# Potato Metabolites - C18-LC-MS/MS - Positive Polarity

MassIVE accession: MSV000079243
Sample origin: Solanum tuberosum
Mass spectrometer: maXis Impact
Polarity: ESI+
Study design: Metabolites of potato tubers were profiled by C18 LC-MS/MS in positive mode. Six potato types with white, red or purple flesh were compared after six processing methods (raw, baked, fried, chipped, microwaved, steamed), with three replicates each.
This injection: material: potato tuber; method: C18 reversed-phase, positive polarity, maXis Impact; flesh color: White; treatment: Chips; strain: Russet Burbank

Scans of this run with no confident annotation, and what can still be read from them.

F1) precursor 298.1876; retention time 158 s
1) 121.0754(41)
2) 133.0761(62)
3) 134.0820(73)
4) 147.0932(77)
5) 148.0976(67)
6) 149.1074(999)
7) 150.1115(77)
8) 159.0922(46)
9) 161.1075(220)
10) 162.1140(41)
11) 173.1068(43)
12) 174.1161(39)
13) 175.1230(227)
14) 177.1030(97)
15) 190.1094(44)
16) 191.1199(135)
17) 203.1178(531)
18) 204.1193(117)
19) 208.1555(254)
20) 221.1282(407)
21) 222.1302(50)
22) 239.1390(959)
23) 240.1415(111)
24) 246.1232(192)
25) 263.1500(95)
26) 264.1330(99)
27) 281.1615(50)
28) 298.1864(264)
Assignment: Best ion formula, uncertain: C13H24N5O3+. Estimated probability 0.51.

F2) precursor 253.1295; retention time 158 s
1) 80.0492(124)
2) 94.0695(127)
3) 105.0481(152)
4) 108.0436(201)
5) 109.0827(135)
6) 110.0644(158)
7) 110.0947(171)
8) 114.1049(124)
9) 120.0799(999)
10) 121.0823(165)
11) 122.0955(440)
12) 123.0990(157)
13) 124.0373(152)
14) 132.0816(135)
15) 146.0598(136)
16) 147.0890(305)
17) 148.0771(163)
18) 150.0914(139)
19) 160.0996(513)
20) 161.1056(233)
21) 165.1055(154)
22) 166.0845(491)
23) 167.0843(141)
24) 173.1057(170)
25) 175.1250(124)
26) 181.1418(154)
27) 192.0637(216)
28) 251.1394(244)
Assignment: Best ion formula, uncertain: C11H17N4O3+. Estimated probability 0.56.

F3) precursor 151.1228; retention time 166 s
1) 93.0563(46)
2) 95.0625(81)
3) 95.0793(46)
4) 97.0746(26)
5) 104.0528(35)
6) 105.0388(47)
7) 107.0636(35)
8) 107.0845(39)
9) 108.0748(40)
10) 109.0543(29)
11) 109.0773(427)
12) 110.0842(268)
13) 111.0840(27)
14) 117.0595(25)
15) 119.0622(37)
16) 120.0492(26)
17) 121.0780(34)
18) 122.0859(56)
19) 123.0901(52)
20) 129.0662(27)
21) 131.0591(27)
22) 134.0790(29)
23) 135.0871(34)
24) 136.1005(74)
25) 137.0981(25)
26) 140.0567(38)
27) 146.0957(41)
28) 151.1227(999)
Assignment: Ion C9H15N2+, likely [M+H]+ of C9H14N2; structure open.

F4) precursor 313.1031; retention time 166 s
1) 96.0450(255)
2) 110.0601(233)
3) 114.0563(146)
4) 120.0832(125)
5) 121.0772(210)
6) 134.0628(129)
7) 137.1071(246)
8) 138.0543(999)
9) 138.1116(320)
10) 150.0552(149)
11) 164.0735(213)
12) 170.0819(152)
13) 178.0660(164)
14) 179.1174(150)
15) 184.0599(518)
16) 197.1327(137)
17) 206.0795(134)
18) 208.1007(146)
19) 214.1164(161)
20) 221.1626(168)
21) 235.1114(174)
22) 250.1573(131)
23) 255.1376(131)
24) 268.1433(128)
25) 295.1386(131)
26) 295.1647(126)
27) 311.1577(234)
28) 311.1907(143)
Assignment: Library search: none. No confident formula. Losses from the precursor: C5H7NO3 to 184.0599. Small ions: 137.1071 C8H13N2+, 96.0450 C5H6NO+.

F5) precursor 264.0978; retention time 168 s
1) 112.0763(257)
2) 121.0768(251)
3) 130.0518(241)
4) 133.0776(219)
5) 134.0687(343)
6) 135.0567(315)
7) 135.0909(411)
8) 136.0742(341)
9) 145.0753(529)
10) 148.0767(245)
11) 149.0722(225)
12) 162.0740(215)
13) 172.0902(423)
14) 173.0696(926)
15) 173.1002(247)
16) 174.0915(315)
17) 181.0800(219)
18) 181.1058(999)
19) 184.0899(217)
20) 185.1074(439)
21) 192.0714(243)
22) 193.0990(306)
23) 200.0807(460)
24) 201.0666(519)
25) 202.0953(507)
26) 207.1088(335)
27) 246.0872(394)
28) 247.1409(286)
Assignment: Best ion formula, uncertain: C12H14N3O4+.

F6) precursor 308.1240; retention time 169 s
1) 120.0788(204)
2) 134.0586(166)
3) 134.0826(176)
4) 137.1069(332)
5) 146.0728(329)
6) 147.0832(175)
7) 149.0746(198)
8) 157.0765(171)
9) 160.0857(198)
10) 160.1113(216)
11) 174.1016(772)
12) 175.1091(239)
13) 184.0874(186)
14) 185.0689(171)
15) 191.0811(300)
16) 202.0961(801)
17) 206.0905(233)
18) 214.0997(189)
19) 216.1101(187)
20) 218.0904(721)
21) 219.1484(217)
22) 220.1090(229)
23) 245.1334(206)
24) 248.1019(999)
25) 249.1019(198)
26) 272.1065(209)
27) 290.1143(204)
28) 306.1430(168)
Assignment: Best ion formula, uncertain: C14H18N3O5+. Estimated probability 0.68.

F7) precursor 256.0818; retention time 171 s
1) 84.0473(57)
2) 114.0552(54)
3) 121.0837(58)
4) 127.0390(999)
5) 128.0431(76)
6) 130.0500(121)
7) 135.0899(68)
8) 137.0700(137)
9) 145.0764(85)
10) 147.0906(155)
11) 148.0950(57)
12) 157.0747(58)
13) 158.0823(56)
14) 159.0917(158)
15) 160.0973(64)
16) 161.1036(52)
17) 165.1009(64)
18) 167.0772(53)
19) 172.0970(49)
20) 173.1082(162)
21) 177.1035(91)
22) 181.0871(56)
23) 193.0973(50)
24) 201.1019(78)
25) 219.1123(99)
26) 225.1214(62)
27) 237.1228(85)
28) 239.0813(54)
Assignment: Ion C11H14NO6+, likely [M+H]+ of C11H13NO6; structure open. Estimated probability 0.79.

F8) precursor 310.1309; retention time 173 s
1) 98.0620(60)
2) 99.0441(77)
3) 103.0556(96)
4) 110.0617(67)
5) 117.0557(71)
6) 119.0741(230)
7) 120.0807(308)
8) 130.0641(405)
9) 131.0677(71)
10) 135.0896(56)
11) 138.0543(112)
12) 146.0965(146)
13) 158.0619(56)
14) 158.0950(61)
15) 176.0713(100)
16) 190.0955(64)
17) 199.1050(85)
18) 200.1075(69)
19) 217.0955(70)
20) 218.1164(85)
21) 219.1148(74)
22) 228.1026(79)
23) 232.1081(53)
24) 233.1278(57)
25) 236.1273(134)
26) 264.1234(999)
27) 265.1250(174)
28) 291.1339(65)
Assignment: Ion C15H20NO6+, likely [M+H]+ of C15H19NO6; structure open. A better scan would help confirm this. Estimated probability 0.71.

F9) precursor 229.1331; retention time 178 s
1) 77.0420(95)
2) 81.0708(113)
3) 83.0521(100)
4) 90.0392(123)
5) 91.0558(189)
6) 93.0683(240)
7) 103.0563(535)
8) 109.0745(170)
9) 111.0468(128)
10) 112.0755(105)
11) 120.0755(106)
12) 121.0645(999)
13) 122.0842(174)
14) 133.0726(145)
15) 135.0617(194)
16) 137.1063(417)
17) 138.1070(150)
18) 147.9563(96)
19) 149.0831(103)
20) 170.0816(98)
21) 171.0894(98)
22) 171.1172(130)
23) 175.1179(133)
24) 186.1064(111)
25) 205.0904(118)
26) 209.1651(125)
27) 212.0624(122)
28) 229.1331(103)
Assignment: Ion C14H17N2O+, likely [M+H]+ of C14H16N2O; structure open.

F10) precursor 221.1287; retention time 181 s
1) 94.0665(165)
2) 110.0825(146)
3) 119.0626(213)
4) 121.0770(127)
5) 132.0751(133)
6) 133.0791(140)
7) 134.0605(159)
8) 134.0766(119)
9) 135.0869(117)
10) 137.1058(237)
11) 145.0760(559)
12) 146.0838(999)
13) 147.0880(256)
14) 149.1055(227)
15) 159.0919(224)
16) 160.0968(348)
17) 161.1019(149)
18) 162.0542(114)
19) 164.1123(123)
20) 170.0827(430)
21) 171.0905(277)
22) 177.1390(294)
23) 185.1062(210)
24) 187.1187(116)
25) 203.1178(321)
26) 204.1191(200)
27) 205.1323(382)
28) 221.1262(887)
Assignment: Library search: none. Formula candidates: C12H17N2O2+, score 0.88. The first would be C12H16N2O2 as [M+H]+. Losses from the precursor: H2O to 203.1178, CO2 to 177.1390, C3H9N to 162.0542.

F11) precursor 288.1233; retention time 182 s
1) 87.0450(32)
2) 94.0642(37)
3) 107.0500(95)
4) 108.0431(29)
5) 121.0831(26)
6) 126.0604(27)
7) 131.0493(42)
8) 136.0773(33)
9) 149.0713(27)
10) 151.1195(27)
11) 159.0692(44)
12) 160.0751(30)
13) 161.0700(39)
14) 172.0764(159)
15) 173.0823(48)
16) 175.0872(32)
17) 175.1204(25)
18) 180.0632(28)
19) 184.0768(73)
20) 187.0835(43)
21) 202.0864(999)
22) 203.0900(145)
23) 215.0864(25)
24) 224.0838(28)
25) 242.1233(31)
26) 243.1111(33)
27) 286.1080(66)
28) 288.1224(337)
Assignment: Ion C16H18NO4+, likely [M+H]+ of C16H17NO4; structure open. Estimated probability 0.81.

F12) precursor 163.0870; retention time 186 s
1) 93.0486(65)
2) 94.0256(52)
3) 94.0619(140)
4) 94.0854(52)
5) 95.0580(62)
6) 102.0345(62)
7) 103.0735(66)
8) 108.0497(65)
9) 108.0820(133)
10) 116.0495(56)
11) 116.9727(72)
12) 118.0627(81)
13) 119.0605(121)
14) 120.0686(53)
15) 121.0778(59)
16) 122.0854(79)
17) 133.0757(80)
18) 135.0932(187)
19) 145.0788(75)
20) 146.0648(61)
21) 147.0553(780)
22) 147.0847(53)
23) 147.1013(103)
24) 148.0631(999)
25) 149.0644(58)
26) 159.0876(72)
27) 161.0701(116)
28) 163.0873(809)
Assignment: Best ion formula, uncertain: C9H11N2O+. The call may need more than this one scan. Estimated probability 0.55.

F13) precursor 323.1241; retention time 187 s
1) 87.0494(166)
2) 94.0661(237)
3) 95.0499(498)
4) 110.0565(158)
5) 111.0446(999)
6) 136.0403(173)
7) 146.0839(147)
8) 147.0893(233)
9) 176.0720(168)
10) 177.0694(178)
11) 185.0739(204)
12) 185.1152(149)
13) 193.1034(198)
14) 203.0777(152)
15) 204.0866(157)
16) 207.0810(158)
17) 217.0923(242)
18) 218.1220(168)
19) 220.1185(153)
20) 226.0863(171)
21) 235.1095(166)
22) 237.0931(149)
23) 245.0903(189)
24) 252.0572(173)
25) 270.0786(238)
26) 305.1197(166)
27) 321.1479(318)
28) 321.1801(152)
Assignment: Best ion formula, uncertain: C15H19N2O6+. Another ion of the same compound would help confirm this.

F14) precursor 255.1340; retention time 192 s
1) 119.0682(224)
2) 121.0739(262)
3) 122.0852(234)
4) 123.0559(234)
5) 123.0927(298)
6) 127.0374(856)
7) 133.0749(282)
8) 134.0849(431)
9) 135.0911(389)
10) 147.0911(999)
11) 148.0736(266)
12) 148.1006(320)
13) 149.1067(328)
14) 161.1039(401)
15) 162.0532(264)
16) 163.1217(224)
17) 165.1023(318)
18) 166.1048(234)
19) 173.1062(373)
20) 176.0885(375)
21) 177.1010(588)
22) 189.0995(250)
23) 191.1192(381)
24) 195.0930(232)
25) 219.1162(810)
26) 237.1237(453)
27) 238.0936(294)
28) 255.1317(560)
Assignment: Best ion formula, uncertain: C12H19N2O4+. Estimated probability 0.69.

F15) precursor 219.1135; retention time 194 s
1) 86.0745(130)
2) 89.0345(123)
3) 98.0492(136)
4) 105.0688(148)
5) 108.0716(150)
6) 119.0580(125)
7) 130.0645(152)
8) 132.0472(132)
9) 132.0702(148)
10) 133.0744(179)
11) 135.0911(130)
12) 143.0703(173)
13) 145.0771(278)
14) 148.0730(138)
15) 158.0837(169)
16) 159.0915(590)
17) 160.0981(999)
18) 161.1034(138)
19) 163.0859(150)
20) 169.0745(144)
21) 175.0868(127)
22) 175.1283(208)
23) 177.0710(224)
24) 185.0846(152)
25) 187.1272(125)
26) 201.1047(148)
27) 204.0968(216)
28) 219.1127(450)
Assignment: Ion C12H15N2O2+, likely [M+H]+ of C12H14N2O2; structure open.

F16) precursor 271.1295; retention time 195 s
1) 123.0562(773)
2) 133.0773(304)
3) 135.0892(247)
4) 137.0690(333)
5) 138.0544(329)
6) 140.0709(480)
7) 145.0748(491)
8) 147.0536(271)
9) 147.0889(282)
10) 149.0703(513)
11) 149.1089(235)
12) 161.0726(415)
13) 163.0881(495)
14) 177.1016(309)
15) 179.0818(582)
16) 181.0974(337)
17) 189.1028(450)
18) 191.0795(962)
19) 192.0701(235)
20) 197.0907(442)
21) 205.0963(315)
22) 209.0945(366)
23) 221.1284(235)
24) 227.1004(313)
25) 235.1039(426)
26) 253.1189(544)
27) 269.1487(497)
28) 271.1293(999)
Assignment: Ion C12H19N2O5+, likely [M+H]+ of C12H18N2O5; structure open. Estimated probability 0.72.
Possible structures for C12H18N2O5 [M+H]+ (probability): 13% 6-(phenylhydrazinylidene)hexane-1,2,3,4,5-pentol, OCC(O)C(O)C(O)C(O)C=NNc1ccccc1; 87% none of these

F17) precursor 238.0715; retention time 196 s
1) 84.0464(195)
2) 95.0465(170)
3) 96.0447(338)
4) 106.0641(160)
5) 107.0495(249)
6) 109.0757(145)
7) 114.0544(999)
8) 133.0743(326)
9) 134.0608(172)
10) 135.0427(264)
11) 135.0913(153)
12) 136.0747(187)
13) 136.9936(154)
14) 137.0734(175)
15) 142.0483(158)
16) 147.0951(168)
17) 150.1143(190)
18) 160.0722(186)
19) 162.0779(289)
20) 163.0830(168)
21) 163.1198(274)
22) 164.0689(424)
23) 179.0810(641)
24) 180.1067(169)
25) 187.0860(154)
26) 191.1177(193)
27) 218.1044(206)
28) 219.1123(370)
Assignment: Best ion formula, uncertain: C11H12NO5+. Some main peaks are unassigned, so the spectrum may be mixed.

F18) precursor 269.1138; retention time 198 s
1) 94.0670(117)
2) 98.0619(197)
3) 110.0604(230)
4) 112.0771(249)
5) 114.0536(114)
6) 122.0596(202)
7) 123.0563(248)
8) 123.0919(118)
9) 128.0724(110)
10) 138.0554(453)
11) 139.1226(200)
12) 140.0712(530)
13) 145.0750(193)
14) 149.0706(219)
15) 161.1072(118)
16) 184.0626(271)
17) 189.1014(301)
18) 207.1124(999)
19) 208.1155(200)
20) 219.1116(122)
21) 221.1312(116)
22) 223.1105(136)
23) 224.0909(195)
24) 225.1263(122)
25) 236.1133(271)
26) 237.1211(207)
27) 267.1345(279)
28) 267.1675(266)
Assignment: Ion C12H17N2O5+, likely [M+H]+ of C12H16N2O5; structure open. Estimated probability 0.81.

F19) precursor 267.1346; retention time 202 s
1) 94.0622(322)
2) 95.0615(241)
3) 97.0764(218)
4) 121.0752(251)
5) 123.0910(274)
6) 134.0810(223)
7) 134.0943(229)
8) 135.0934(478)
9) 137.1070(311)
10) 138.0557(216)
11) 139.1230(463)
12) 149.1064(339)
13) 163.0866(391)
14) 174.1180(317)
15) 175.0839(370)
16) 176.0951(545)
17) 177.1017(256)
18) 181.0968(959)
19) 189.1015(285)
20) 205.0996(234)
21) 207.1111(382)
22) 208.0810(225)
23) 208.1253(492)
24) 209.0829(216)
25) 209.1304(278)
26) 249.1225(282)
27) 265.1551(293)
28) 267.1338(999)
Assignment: Best ion formula, uncertain: C13H19N2O4+. Estimated probability 0.57.
Possible structures for C13H18N2O4 [M+H]+ (probability): 10% CC(O)C1C(=O)N2C(C(=O)O)=C(C3CCNC3)CC12; 10% Cc1nc(C2COCCO2)nc(C)c1CCC(=O)O; 80% none of these
